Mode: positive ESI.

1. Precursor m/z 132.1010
# WEAK (below 10%)
65.0396, 74.0300, 74.0599 [C3H8NO+], 79.0524 [C6H7+], 81.0313, 86.0319, 91.0541, 106.0694, 116.0696
# MEDIUM (10-50%)
58.0653 [C3H8N+], 60.0814 [C3H10N+], 73.0308, 77.0378, 107.0511
# STRONG (above 50% of base peak)
59.0739, 132.1005 [C6H14NO2+ precursor]
Call: Likely formula C6H13NO2 ([M+H]+, ion C6H14NO2+). (p = 0.89). Retention time: 5 s.
Chance of each structure for C6H13NO2 [M+H]+: 0.55 Beta-alanine betaine, C[N+](C)(C)CCC(=O)[O-]; 0.45 other

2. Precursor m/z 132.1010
# WEAK (below 10%)
53.0374, 65.0403, 79.0537 [C6H7+], 89.0364, 90.8995, 103.9414, 107.0187
# MEDIUM (10-50%)
60.0795, 74.0606 [C3H8NO+], 107.0471, 108.0523
# STRONG (above 50% of base peak)
58.0652 [C3H8N+], 59.0735, 73.0277 [C3H5O2+], 132.1008 [C6H14NO2+ precursor]
Call: Likely formula C6H13NO2 ([M+H]+, ion C6H14NO2+). (p = 0.89). Retention time: 10 s.
Chance of each structure for C6H13NO2 [M+H]+: 0.55 Beta-alanine betaine, C[N+](C)(C)CCC(=O)[O-]; 0.45 other

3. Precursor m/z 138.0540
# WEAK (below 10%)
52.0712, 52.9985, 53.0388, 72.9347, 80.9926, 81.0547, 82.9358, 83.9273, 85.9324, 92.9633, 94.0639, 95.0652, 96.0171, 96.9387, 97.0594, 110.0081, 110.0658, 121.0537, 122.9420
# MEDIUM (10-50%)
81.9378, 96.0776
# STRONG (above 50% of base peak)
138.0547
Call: Ion formula C7H8NO2+; adduct and structure open. A better scan would help confirm this. Retention time: 11 s.

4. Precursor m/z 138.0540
# WEAK (below 10%)
95.0738
# MEDIUM (10-50%)
51.0227 [C4H3+], 51.9416, 53.0383 [C4H5+], 56.9659, 58.0628, 60.9898, 64.0326, 66.0396, 67.0518, 76.0223, 79.0422, 80.0494 [C5H6N+], 82.0597, 85.0092, 93.0587, 94.0660 [C6H8N+], 96.9279
# STRONG (above 50% of base peak)
55.9346, 65.0386 [C5H5+], 78.0333 [C5H4N+], 92.0487 [C6H6N+]
Call: Ion formula C7H8NO2+; adduct and structure open. Class: Pyridines and derivatives. A better scan would help confirm this. (p = 0.98). Retention time: 13 s.

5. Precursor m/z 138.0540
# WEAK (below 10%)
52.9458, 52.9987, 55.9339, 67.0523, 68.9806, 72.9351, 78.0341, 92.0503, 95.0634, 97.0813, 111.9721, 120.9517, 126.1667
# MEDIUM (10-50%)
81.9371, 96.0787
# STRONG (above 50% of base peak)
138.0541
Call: Ion formula C7H8NO2+; adduct and structure open. A better scan would help confirm this. Retention time: 14 s.

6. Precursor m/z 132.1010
# WEAK (below 10%)
62.9268, 65.0370 [C5H5+], 74.0325, 75.9295, 78.0405, 79.0549 [C6H7+], 86.0952, 90.9012
# MEDIUM (10-50%)
60.0789, 77.0357, 107.0488
# STRONG (above 50% of base peak)
58.0661 [C3H8N+], 59.0719, 73.0273 [C3H5O2+], 132.1003 [C6H14NO2+ precursor]
Call: Likely formula C6H13NO2 ([M+H]+, ion C6H14NO2+). (p = 0.90). Retention time: 16 s.
Chance of each structure for C6H13NO2 [M+H]+: 0.56 Beta-alanine betaine, C[N+](C)(C)CCC(=O)[O-]; 0.44 other

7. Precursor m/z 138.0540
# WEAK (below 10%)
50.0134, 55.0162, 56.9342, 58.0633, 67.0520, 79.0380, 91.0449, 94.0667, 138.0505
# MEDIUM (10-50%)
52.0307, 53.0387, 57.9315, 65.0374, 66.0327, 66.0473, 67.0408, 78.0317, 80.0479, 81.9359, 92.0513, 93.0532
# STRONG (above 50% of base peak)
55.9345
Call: Ion formula C7H8NO2+; adduct and structure open. Some main peaks are unassigned, so the spectrum may be mixed. Retention time: 18 s.

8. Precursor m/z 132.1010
# WEAK (below 10%)
55.0155, 63.9248, 64.9256, 75.0612, 79.9376, 93.0512, 104.0603, 104.9003
# MEDIUM (10-50%)
60.0792 [C3H10N+], 73.0273 [C3H5O2+], 77.0378, 107.0473
# STRONG (above 50% of base peak)
58.0645 [C3H8N+], 59.0720, 132.1009 [C6H14NO2+ precursor]
Call: Likely formula C6H13NO2 ([M+H]+, ion C6H14NO2+). (p = 0.90). Retention time: 20 s.
Chance of each structure for C6H13NO2 [M+H]+: 0.55 Beta-alanine betaine, C[N+](C)(C)CCC(=O)[O-]; 0.45 other

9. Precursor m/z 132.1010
# WEAK (below 10%)
53.0371 [C4H5+], 55.0173 [C3H3O+], 72.9378, 74.0584, 77.0386, 90.9534, 92.0283, 93.0354, 93.0534, 94.0396, 105.0714, 109.0495, 116.0654, 117.0775, 119.9880
# MEDIUM (10-50%)
60.0812 [C3H10N+], 73.0276 [C3H5O2+], 107.0483, 119.0349
# STRONG (above 50% of base peak)
58.0658 [C3H8N+], 59.0731, 132.1015 [C6H14NO2+ precursor]
Call: Likely formula C6H13NO2 ([M+H]+, ion C6H14NO2+). (p = 0.87). Retention time: 22 s.
Chance of each structure for C6H13NO2 [M+H]+: 0.54 Beta-alanine betaine, C[N+](C)(C)CCC(=O)[O-]; 0.46 other

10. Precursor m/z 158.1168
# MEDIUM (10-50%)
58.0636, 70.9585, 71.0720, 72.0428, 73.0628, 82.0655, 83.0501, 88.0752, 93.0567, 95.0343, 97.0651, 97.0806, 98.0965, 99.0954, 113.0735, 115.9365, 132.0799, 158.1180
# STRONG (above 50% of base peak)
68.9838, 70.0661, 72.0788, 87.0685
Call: Ion formula C8H16NO2+; adduct and structure open. Retention time: 25 s.

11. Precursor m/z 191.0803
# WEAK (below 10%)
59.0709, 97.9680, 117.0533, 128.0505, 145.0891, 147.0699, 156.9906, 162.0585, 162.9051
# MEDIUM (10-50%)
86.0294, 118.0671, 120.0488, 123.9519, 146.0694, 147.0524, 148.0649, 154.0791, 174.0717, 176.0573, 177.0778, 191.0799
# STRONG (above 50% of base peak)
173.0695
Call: Likely formula C10H10N2O2 ([M+H]+, ion C10H11N2O2+). Retention time: 26 s.

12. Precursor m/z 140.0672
# MEDIUM (10-50%)
52.9487, 55.0550 [C4H7+], 55.9324, 59.0494 [C3H7O+], 67.9357, 68.9814, 69.0282, 69.9834, 70.0350, 70.0651 [C4H8N+], 72.9363, 82.0642 [C5H8N+], 85.0371, 95.0597, 96.9352, 96.9852, 97.0845, 97.9660, 122.9202, 125.0280
# STRONG (above 50% of base peak)
81.0548, 96.0796 [C4H11NNa+]
Call: Tentative composition C5H11NNaO2+. A better scan would help confirm this. (p = 0.85). Retention time: 28 s.

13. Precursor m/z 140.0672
# WEAK (below 10%)
51.9394, 56.9643, 80.9935 [C2H2NaO2+], 81.0525, 82.0621 [C3H9NNa+], 95.0327, 95.0544, 96.9179, 98.0491, 98.0656, 112.1109, 113.0457, 113.9748, 114.9434, 114.9837, 115.0339, 115.0598
# MEDIUM (10-50%)
52.9996 [CH2NaO+], 70.0652 [C4H8N+], 96.0770 [C4H11NNa+], 97.0475
# STRONG (above 50% of base peak)
140.0682 [C5H11NNaO2+ precursor]
Call: Likely formula C5H11NO2 ([M+Na]+, ion C5H11NNaO2+). A better scan would help confirm this. (p = 0.80). Retention time: 30 s.

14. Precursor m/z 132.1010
# WEAK (below 10%)
51.0226, 63.0205, 66.0430, 77.0378, 80.0519, 89.0366, 115.9984, 119.9156, 119.9909, 120.0650
# MEDIUM (10-50%)
53.0386 [C4H5+], 59.0715
# STRONG (above 50% of base peak)
58.0658 [C3H8N+]
Call: Ion formula C6H14NO2+; adduct and structure open. A better scan would help confirm this. (p = 0.98). Retention time: 32 s.

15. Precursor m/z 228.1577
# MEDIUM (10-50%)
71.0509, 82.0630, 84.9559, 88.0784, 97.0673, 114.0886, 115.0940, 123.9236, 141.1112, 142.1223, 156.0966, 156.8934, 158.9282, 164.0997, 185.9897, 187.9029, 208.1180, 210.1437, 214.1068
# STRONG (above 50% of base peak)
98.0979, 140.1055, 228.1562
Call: Tentative composition C12H22NO3+. Retention time: 34 s.

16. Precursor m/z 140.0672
# WEAK (below 10%)
55.9371, 56.9433, 67.0416, 67.0554 [C5H7+], 68.9796, 69.0688 [C5H9+], 81.0695, 83.0689, 84.0512, 95.0300, 107.0524, 129.0724
# MEDIUM (10-50%)
52.9996 [CH2NaO+], 55.0540 [C4H7+], 58.0641 [C3H8N+], 86.0561, 96.0785 [C4H11NNa+], 97.0868, 122.0946, 140.0652
# STRONG (above 50% of base peak)
70.0648 [C4H8N+], 82.0642 [C5H8N+]
Call: Likely formula C5H11NO2 ([M+Na]+, ion C5H11NNaO2+). A better scan would help confirm this. (p = 0.78). Retention time: 38 s.

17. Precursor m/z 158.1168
# WEAK (below 10%)
54.0340, 57.0564, 59.0676, 59.9282, 71.0687, 100.0805
# MEDIUM (10-50%)
53.0394 [C4H5+], 58.0637 [C3H8N+], 67.0417, 69.0549, 72.0456 [C3H6NO+], 78.0341 [C5H4N+], 79.0557, 81.0642
# STRONG (above 50% of base peak)
55.0543 [C4H7+], 70.0653 [C4H8N+], 82.0642 [C5H8N+], 86.0607 [C4H8NO+], 87.0685
Call: Likely formula C8H15NO2 ([M+H]+, ion C8H16NO2+). (p = 0.85). Retention time: 39 s.

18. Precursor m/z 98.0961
# MEDIUM (10-50%)
53.0376 [C4H5+], 56.0512, 68.0493 [C4H6N+]
# STRONG (above 50% of base peak)
67.0387, 82.0634 [C5H8N+], 83.0721
Call: Likely formula C6H11N ([M+H]+, ion C6H12N+). (p = 0.96). Retention time: 41 s.
Chance of each structure for C6H11N [M+H]+: 0.49 Diallylamine, C=CCNCC=C; 0.05 4-methylpent-1-en-3-imine, C=CC(=N)C(C)C; 0.46 other

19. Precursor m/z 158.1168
# WEAK (below 10%)
54.0354, 55.0518, 56.0500 [C3H6N+], 72.0806 [C4H10N+], 79.0561, 82.0635 [C5H8N+], 83.0505 [C5H7O+], 97.0865, 99.0989, 112.0719, 141.1117, 158.1176 [C8H16NO2+ precursor]
# MEDIUM (10-50%)
58.0640 [C3H8N+], 71.0487 [C4H7O+], 81.0717, 86.0635, 88.0734, 96.0787, 140.1067 [C8H14NO+]
# STRONG (above 50% of base peak)
70.0648 [C4H8N+], 87.0674, 98.0955 [C6H12N+]
Call: Likely formula C8H15NO2 ([M+H]+, ion C8H16NO2+). (p = 0.73). Retention time: 41 s.

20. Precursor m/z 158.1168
# WEAK (below 10%)
72.0432 [C3H6NO+], 85.0270 [C4H5O2+], 106.0656 [C7H8N+], 108.0726, 112.0226, 130.0608
# MEDIUM (10-50%)
55.0551 [C4H7+], 58.0643 [C3H8N+], 59.0450, 67.0413, 68.0479 [C4H6N+], 69.0577, 72.0809 [C4H10N+], 79.0526 [C6H7+], 82.0645 [C5H8N+], 86.0600 [C4H8NO+], 87.0675, 89.0704, 110.0448
# STRONG (above 50% of base peak)
70.0655 [C4H8N+]
Call: Likely formula C8H15NO2 ([M+H]+, ion C8H16NO2+). (p = 0.89). Retention time: 43 s.

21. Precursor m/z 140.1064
# WEAK (below 10%)
56.0495 [C3H6N+], 65.0378 [C5H5+], 80.0459, 92.0470, 95.0700, 96.0812 [C6H10N+], 98.0845, 105.0709 [C8H9+]
# MEDIUM (10-50%)
53.0394 [C4H5+], 55.0534 [C4H7+], 58.0635 [C3H8N+], 67.0428, 70.0639 [C4H8N+], 78.0300, 78.0445, 79.0526 [C6H7+], 80.0562, 81.0538, 83.0678, 86.0993, 107.0697
# STRONG (above 50% of base peak)
82.0654 [C5H8N+]
Call: Likely formula C8H13NO ([M+H]+, ion C8H14NO+). A better scan would help confirm this. (p = 0.90). Retention time: 43 s.

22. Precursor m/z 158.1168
# WEAK (below 10%)
58.0635, 60.0535, 71.0879, 79.0552 [C6H7+], 82.0743, 89.0535, 89.0733, 97.0875, 98.0637, 99.0988, 140.1085, 158.1151
# MEDIUM (10-50%)
55.0547 [C4H7+], 70.0641 [C4H8N+], 71.0507, 71.0662, 81.0677, 86.0617, 88.0768 [C4H10NO+], 122.0974 [C8H12N+]
# STRONG (above 50% of base peak)
87.0688, 98.0974 [C6H12N+]
Call: Likely formula C8H15NO2 ([M+H]+, ion C8H16NO2+). (p = 0.73). Retention time: 45 s.

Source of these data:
Species: Antarctic bacteria
Acquired on: Agilent QTOF
Preparation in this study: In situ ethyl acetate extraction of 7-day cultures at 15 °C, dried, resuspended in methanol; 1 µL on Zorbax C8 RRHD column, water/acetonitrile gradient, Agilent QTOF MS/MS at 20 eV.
Treatment: sodium nitroprusside (SNP)
Medium: YES
Study: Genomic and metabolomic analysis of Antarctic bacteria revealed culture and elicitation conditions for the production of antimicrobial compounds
Tags: Metabolome, Antarctic, Bacteria
